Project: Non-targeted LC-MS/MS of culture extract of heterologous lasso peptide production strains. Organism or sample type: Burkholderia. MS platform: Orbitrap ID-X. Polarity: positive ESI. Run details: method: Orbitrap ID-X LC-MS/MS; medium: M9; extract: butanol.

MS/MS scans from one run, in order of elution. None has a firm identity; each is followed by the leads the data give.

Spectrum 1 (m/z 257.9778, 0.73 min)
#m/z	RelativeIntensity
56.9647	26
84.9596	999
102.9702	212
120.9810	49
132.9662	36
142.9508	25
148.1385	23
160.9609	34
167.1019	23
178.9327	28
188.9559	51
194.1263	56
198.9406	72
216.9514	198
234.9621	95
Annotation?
Likely inorganic or metal-containing ion. Confidence 0.80.

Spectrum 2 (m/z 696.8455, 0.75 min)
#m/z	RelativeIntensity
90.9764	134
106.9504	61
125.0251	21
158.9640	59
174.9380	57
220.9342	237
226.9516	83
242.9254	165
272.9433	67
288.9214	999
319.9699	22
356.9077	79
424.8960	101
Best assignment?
Likely inorganic or metal-containing ion. Confidence 0.80.

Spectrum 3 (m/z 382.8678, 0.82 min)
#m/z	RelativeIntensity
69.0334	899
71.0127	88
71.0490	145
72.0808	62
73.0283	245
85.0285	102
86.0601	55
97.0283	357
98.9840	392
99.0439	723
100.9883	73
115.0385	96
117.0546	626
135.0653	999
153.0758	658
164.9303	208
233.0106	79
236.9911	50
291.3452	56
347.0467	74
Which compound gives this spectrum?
By mass alone: 153.0758 C5H13O5+, 135.0653 C5H11O4+, 117.0546 C5H9O3+, 115.0385 C5H7O3+, 99.0439 C5H7O2+, 97.0283 C5H5O2+, 86.0601 C4H8NO+, 85.0285 C4H5O2+, 73.0283 C3H5O2+, 72.0808 C4H10N+, 71.0490 C4H7O+, 71.0127 C3H3O2+, 69.0334 C4H5O+.

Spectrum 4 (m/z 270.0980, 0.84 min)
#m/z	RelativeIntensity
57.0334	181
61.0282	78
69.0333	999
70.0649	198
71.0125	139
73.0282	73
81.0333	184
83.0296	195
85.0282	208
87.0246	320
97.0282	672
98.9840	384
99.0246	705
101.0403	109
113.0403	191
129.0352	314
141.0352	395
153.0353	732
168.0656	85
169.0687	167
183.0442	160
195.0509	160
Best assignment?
The ion is C12H16NO6+. Another ion of the same compound would help confirm this. Much of the strong signal is not assigned to this ion.

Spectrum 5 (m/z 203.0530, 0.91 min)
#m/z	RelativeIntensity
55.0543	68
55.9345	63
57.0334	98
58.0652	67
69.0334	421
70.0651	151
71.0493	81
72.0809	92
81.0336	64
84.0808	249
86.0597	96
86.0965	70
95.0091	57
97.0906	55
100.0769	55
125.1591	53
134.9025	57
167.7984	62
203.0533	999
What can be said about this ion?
By mass alone: 71.0493 C4H7O+, 69.0334 C4H5O+, 57.0334 C3H5O+.

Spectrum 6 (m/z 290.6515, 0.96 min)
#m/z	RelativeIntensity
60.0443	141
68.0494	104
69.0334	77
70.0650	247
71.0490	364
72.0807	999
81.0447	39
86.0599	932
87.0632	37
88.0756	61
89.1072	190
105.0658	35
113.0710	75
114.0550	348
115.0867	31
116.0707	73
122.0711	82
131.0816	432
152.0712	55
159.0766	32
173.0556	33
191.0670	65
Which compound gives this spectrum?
By mass alone: 89.1072 C4H13N2+, 88.0756 C4H10NO+, 86.0599 C4H8NO+, 72.0807 C4H10N+, 71.0490 C4H7O+, 70.0650 C4H8N+, 69.0334 C4H5O+, 68.0494 C4H6N+, 60.0443 C2H6NO+.

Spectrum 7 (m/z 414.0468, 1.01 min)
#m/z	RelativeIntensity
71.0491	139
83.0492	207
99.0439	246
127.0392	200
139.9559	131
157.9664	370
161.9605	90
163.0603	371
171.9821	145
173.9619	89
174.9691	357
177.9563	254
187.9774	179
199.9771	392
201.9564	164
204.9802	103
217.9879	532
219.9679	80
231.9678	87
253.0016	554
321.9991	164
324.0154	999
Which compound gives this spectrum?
Likely inorganic or metal-containing ion. Confidence 0.65.

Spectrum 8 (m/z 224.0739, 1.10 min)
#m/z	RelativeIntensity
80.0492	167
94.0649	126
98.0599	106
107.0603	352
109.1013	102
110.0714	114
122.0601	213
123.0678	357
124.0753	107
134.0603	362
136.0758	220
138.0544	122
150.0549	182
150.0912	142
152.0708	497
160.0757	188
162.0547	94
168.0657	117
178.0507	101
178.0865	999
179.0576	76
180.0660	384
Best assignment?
By mass alone: 152.0708 C8H10NO2+, 150.0912 C9H12NO+, 136.0758 C8H10NO+, 124.0753 C7H10NO+, 122.0601 C7H8NO+, 109.1013 C8H13+, 98.0599 C5H8NO+, 94.0649 C6H8N+, 80.0492 C5H6N+.

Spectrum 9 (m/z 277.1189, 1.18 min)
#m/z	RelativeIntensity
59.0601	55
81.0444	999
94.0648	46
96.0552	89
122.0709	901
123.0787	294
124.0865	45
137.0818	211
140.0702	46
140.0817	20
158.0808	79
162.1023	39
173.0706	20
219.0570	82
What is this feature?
Best ion formula, uncertain: C14H17N2O4+.

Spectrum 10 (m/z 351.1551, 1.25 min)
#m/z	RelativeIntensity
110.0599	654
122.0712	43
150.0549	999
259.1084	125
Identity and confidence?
Tentative formulas, best first: C17H23N2O6+ (89% of fragment height). If right, neutral C17H22N2O6, [M+H]+. Assuming C17H23N2O6+: assigned ions: 259.1084 C14H15N2O3+, 150.0549 C8H8NO2+, 110.0599 C6H8NO+.

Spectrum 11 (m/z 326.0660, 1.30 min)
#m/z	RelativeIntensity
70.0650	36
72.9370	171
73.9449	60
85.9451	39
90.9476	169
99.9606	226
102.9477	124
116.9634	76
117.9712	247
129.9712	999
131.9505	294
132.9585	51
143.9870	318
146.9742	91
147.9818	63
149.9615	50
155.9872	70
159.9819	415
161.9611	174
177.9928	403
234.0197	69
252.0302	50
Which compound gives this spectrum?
Likely inorganic or metal-containing ion. Confidence 0.80.

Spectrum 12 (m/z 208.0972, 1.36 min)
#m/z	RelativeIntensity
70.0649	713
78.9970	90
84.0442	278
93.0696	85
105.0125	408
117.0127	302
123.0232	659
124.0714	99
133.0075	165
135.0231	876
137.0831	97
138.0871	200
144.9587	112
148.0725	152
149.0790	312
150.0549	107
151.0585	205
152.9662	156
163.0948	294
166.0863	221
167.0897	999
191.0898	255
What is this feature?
The ion is C11H14NO3+. Much of the strong signal is not assigned to this ion.

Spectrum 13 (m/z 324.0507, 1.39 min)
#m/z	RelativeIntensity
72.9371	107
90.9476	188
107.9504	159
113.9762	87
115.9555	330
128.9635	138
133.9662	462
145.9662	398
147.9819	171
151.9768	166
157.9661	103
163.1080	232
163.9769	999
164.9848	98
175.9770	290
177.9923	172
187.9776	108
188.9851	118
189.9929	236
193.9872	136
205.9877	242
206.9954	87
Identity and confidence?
Likely inorganic or metal-containing ion. Confidence 0.65.

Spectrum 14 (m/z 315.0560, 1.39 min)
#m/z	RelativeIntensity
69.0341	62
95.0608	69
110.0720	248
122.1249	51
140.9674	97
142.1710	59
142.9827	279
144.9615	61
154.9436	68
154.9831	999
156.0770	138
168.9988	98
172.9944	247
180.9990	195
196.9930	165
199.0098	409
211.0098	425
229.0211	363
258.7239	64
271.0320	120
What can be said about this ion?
By mass alone: 156.0770 C6H10N3O2+, 95.0608 C5H7N2+.

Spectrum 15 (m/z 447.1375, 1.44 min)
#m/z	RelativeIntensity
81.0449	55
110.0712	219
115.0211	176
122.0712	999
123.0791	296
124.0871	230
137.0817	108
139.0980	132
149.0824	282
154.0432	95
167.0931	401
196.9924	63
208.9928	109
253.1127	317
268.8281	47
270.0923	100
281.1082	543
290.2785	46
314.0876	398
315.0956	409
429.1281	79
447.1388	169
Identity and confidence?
Tentative formulas, best first: C17H27N4O6S2+ (95% of fragment height). Mass differences fit C5H8O4 to 315.0956. By mass alone: 149.0824 C7H9N4+, 139.0980 C6H11N4+, 124.0871 C6H10N3+, 122.0712 C6H8N3+, 110.0712 C5H8N3+, 81.0449 C4H5N2+.

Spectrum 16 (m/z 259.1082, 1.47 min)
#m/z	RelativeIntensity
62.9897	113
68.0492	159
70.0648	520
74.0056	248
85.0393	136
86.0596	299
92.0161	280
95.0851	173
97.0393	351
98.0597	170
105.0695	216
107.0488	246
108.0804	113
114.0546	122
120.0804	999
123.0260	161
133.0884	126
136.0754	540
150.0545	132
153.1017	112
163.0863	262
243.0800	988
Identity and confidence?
Best ion formula, uncertain: C14H15N2O3+. Confidence 0.58.
Peak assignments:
  68.0492 C4H6N+ (C10H9NO3 lost)
  70.0648 C4H8N+ (C10H7NO3 lost)
  85.0393 C3H5N2O+ (C11H10O2 lost)
  86.0596 C4H8NO+ (C10H7NO2 lost)
  95.0851 C7H11+ (C7H4N2O3 lost)
  97.0393 C4H5N2O+ (C10H10O2 lost)
  98.0597 C5H8NO+ (C9H7NO2 lost)
  105.0695 C8H9+ (C6H6N2O3 lost)
  107.0488 C7H7O+ (C7H8N2O2 lost)
  108.0804 C7H10N+ (C7H5NO3 lost)
  114.0546 C5H8NO2+ (C9H7NO lost)
  120.0804 C8H10N+ (C6H5NO3 lost)
  136.0754 C8H10NO+ (C6H5NO2 lost)
  150.0545 C8H8NO2+ (C6H7NO lost)
  163.0863 C9H11N2O+ (C5H4O2 lost)

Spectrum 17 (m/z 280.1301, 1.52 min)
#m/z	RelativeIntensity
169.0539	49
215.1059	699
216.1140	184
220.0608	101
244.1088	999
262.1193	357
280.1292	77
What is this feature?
Tentative formulas, best first: C13H18N3O4+ (81% of fragment height). If right, neutral C13H17N3O4, [M+H]+. Assuming C13H18N3O4+: assigned ions: 262.1193 C13H16N3O3+, 244.1088 C13H14N3O2+, 220.0608 C11H10NO4+, 216.1140 C12H14N3O+. Mass differences fit H2O to 262.1193, 2 H2O to 244.1088, CH2O2 + H2O to 216.1140.

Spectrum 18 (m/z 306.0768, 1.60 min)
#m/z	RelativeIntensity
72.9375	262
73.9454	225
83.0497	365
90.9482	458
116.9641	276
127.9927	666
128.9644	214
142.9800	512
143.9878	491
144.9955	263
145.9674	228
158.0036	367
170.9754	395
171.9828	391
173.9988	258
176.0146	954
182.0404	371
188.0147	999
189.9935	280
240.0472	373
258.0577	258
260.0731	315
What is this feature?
Reads as iron adduct ion (FeC12H21NO3Na+). Confidence 0.83.

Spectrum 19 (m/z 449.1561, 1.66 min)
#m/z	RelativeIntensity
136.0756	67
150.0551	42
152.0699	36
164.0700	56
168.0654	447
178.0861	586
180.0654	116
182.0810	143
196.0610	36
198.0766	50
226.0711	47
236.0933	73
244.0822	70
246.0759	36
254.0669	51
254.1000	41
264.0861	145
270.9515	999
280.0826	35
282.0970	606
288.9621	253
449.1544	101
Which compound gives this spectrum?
By mass alone: 168.0654 C8H10NO3+, 136.0756 C8H10NO+.

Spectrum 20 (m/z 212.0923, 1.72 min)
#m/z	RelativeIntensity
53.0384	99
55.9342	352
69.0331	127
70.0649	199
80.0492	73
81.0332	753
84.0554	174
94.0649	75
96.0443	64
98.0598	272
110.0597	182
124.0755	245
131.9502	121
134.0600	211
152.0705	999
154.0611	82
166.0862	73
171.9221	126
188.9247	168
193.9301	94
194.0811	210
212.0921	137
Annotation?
Ion C10H14NO4+, likely [M+H]+ of C10H13NO4; structure open. Confidence 0.80.
Peak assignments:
  53.0384 C4H5+ (C6H9NO4 lost)
  69.0331 C4H5O+ (C6H9NO3 lost)
  70.0649 C4H8N+ (C6H6O4 lost)
  80.0492 C5H6N+ (C5H8O4 lost)
  81.0332 C5H5O+ (C5H9NO3 lost)
  94.0649 C6H8N+ (C4H6O4 lost)
  96.0443 C5H6NO+ (C5H8O3 lost)
  98.0598 C5H8NO+ (C5H6O3 lost)
  110.0597 C6H8NO+ (C4H6O3 lost)
  124.0755 C7H10NO+ (C3H4O3 lost)
  134.0600 C8H8NO+ (C2H6O3 lost)
  152.0705 C8H10NO2+ (C2H4O2 lost)
  166.0862 C9H12NO2+ (CH2O2 lost)
  194.0811 C10H12NO3+ (H2O lost)
  212.0921 C10H14NO4+ (precursor)

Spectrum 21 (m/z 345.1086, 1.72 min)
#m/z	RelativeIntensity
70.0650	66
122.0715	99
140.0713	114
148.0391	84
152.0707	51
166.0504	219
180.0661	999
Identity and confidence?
By mass alone: 152.0707 C8H10NO2+, 122.0715 C6H8N3+, 70.0650 C4H8N+.

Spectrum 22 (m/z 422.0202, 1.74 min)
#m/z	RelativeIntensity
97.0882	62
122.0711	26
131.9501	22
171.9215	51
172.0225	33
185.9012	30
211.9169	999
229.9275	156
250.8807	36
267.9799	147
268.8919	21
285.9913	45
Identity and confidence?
Likely inorganic or metal-containing ion. Confidence 0.65.
